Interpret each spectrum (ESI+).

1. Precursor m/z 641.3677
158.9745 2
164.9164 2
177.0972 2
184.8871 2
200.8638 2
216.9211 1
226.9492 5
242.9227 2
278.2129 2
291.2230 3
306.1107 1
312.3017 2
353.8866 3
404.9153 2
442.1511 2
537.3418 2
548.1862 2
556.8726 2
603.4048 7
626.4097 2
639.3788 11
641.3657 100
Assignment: Ion formula C32H58KO10+; adduct and structure open. Another ion of the same compound would help confirm this. Observed at 875 s.

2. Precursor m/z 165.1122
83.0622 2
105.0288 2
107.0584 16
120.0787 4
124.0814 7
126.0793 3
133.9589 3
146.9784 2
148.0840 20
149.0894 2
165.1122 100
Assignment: Best ion formula, uncertain: C8H13N4+. This scan alone may not settle the call. Observed at 878 s.

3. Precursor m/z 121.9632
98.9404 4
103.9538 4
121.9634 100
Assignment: Reads as inorganic or metal-containing ion. This scan alone may not settle the call. Observed at 875 s.

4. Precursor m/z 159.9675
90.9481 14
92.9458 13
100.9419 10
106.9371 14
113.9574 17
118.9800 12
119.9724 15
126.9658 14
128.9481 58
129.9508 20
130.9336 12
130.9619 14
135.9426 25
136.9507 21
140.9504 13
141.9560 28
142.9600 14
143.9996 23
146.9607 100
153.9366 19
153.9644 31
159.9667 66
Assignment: Reads as inorganic or metal-containing ion. This scan alone may not settle the call. Observed at 890 s.

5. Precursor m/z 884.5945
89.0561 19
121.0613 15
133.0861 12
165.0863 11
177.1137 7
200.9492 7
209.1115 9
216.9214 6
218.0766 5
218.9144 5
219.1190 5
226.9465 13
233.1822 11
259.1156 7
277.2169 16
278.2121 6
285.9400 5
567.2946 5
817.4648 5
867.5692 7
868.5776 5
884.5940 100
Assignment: Neutral losses: NH3 to 867.5692. Observed at 875 s.

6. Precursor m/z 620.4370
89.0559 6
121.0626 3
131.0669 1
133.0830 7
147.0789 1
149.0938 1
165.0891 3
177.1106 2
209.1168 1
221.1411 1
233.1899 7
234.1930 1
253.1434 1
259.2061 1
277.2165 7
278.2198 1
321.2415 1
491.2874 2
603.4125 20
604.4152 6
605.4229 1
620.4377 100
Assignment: Tentatively Igepal CA, CC(C)(C)CC(C)(C)c1ccc(OCCOCCOCCOCCOCCOCCOCCOCCOCCO)cc1 (C32H58O10, [M+NH4]+). Likely class: Benzene and substituted derivatives. Observed at 873 s.
Ranked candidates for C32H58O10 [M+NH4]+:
- Igepal CA, CC(C)(C)CC(C)(C)c1ccc(OCCOCCOCCOCCOCCOCCOCCOCCOCCO)cc1 0.60
- CCCCCCCCc1ccc(OCCOCCOCCOCCOCCOCCOCCOCCOCCO)cc1 0.13
- something else 0.27
Peak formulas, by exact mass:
- m/z 147.0789 C10H11O+
- m/z 177.1106 C8H17O4+
- m/z 209.1168 C12H17O3+
- m/z 277.2165 C18H29O2+
- m/z 321.2415 C20H33O3+
- m/z 491.2874 C24H43O10+ (C8H19N lost)
- m/z 603.4125 C32H59O10+ (NH3 lost)
- m/z 620.4377 C32H62NO10+ precursor

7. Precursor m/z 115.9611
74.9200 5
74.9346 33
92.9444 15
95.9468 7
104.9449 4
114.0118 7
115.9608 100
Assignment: Reads as inorganic or metal-containing ion. This scan alone may not settle the call. Observed at 882 s.

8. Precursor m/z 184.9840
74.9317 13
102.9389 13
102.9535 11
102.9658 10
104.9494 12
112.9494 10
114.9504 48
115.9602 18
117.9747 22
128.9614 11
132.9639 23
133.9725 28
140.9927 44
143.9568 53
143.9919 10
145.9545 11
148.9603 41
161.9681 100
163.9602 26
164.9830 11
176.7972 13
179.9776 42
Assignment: Reads as inorganic or metal-containing ion. Observed at 882 s.

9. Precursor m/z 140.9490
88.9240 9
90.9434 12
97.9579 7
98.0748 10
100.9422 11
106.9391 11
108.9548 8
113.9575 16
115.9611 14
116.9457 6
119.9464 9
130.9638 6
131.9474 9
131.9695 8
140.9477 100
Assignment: Reads as inorganic or metal-containing ion. This scan alone may not settle the call. Observed at 887 s.

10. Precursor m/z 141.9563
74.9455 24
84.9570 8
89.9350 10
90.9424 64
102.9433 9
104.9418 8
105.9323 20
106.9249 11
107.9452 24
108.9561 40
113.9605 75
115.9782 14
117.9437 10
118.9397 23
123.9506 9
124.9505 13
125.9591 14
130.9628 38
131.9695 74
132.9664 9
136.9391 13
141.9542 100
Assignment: Reads as inorganic or metal-containing ion. Observed at 895 s.

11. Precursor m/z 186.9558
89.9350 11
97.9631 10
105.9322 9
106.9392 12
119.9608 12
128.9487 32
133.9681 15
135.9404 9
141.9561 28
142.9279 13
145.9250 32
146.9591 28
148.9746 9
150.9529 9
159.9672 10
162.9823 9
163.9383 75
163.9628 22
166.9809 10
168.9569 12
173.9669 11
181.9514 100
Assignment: Reads as inorganic or metal-containing ion. Observed at 889 s.

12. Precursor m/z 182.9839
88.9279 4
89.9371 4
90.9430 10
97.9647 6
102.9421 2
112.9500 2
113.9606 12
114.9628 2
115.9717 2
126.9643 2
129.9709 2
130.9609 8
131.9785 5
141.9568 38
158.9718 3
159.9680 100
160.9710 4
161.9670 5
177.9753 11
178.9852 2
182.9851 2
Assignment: Reads as inorganic or metal-containing ion. Observed at 892 s.

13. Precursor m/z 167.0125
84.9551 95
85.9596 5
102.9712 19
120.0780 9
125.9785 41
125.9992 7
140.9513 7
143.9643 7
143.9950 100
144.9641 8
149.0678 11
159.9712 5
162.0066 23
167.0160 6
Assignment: Probably not a sample metabolite as such: calcium adduct ion, CaC5H7N2O2+. Observed at 891 s.

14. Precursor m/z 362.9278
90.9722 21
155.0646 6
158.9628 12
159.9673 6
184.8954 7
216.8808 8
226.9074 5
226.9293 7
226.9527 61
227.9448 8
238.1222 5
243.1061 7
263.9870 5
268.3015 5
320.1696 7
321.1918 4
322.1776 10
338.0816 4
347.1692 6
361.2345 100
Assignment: Reads as inorganic or metal-containing ion. This scan alone may not settle the call. Observed at 878 s.

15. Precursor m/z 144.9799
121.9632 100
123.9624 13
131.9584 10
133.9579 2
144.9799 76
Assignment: Reads as inorganic or metal-containing ion. This scan alone may not settle the call. Observed at 875 s.

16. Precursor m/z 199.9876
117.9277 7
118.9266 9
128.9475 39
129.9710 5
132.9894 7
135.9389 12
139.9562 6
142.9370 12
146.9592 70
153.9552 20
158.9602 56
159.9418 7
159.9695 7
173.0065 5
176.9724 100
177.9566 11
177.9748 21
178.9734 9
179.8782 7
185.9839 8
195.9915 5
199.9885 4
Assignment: Reads as inorganic or metal-containing ion. Observed at 892 s.

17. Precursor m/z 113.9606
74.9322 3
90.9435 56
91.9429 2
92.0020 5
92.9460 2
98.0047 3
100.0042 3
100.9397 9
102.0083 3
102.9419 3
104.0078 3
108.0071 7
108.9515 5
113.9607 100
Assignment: Reads as inorganic or metal-containing ion. This scan alone may not settle the call. Observed at 884 s.

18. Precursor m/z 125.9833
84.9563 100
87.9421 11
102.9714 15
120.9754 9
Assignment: Probably not a sample metabolite as such: calcium adduct ion, CaC3H4NO2+. Observed at 891 s.

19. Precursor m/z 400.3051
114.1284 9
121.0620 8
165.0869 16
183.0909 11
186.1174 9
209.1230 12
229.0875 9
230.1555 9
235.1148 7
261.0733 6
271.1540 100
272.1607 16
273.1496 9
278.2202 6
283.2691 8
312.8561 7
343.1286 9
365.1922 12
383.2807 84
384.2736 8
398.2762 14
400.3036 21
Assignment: Best ion formula, uncertain: C22H42NO5+. Observed at 878 s.
Peak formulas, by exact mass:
- m/z 114.1284 C7H16N+
- m/z 271.1540 C14H23O5+ (C8H19N lost)
- m/z 383.2807 C22H39O5+ (NH3 lost)
- m/z 384.2736 C21H38NO5+ (CH4 lost)
- m/z 400.3036 C22H42NO5+ precursor

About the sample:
Species: Citrus sinensis
Instrument: maXis 4G
Study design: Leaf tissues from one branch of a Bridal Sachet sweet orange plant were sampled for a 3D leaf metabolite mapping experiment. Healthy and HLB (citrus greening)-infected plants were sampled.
Extract: ethanol (100%)
Material: leaf
Study: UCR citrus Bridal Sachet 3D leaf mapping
Tags: citrus, orange, HLB, greening, leaf
Repository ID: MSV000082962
